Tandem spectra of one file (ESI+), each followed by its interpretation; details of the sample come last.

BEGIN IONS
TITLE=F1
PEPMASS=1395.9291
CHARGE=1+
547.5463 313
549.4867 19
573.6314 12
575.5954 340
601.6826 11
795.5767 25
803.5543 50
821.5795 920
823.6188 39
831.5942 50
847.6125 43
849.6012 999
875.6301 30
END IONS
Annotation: Best ion formula, uncertain: C75H138NaO17P2+. A better scan would help confirm this. Much of the strong signal is not assigned to this ion. RT = 1476 s

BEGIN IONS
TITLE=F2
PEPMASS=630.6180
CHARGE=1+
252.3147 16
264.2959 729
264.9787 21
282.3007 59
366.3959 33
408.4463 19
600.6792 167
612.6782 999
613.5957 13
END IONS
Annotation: The ion is C42H80NO2+. A better scan would help confirm this. Much of the strong signal is not assigned to this ion. RT = 1476 s

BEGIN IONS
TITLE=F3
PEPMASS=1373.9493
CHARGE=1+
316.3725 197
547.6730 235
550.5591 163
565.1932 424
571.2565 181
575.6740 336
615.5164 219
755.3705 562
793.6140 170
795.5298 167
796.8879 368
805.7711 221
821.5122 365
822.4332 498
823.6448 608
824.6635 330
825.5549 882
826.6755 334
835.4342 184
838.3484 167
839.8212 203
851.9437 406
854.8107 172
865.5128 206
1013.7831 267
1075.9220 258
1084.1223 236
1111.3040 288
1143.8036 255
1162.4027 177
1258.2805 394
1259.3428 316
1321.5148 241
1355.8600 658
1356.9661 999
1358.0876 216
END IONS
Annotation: Best ion formula, uncertain: C75H139O17P2+. Another ion of the same compound would help confirm this. Much of the strong signal is not assigned to this ion. RT = 1481 s

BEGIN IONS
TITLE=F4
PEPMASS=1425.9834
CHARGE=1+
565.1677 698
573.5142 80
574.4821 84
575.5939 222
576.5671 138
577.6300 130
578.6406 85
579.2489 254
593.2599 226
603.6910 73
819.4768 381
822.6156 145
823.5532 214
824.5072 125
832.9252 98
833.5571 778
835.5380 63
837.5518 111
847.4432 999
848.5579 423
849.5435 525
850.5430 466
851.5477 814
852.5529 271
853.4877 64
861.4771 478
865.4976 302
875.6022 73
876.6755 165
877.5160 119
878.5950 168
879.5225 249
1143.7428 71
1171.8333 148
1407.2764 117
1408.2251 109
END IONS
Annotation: Best ion formula, uncertain: C77H144NaO17P2+. A better scan would help confirm this. Much of the strong signal is not assigned to this ion. RT = 1486 s

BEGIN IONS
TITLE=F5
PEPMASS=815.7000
184.0370 999 C4H11NO5P+
559.4852 26
587.4153 12
630.6386 57
652.7122 13
653.7391 32
685.4482 10
755.7017 20
796.8555 32
797.8152 271
798.7902 11
799.8272 16
END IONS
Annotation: Probably SM 42:1;O2, C47H95N2O6P, as [M+H]+. Confidence 0.76. RT = 1494 s

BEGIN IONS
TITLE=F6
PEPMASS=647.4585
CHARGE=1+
147.1789 11
189.1988 11
291.1837 19
329.2052 23
347.1768 86 C20H28O3P+
385.2568 124
403.2404 13
423.3597 11
441.3304 999
442.0534 31
479.4048 11
535.4212 28
591.4830 373
628.7431 10
629.7831 18
END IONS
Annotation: [M+H]+ of C42H63O3P; best candidate, uncertain: Irgafos 168, CC(C)(C)c1ccc(OP(Oc2ccc(C(C)(C)C)cc2C(C)(C)C)Oc2ccc(C(C)(C)C)cc2C(C)(C)C)c(C(C)(C)C)c1. A better scan would help confirm this. Confidence 0.65. RT = 1495 s.
Candidates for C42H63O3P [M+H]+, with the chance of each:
Irgafos 168, CC(C)(C)c1ccc(OP(Oc2ccc(C(C)(C)C)cc2C(C)(C)C)Oc2ccc(C(C)(C)C)cc2C(C)(C)C)c(C(C)(C)C)c1 0.65
not listed 0.35

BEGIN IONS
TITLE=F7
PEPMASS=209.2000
100.1121 115 C6H14N+ loss of C7H11N
139.1234 39 C8H15N2+ loss of C5H10
149.0238 49
152.1439 6 C10H18N+ loss of C3H7N
153.1391 15 C9H17N2+ loss of C4H8
166.1596 7 C11H20N+ loss of C2H5N
182.1908 67 C12H24N+ loss of HCN
209.2017 999 precursor
END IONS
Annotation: Ion C13H25N2+, likely [M+H]+ of C13H24N2; structure open. Confidence 0.81. RT = 1496 s

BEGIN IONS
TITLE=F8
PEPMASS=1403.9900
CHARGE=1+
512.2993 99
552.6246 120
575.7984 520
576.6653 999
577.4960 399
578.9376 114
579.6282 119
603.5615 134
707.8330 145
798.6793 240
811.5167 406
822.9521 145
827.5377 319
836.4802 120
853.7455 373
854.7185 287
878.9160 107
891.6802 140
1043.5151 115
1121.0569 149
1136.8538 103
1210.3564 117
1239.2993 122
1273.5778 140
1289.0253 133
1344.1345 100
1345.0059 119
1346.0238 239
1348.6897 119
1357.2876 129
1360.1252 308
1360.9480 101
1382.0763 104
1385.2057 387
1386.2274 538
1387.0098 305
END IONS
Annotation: Best ion formula, uncertain: C77H145O17P2+. Another ion of the same compound would help confirm this. Much of the strong signal is not assigned to this ion. RT = 1498 s

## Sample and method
Species: Homo sapiens
Acquired on: LTQ Orbitrap Velos
Preparation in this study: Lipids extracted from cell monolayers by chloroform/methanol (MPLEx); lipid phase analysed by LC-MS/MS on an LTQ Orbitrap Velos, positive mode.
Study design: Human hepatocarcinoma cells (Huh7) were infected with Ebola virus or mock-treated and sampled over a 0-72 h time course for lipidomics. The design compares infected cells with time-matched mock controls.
Time: 48 h
Material: hepatocarcinoma cell line cells
Extract: chloroform/methanol lipid phase (MPLEx)
Treatment: mock infection (no virus)
Method: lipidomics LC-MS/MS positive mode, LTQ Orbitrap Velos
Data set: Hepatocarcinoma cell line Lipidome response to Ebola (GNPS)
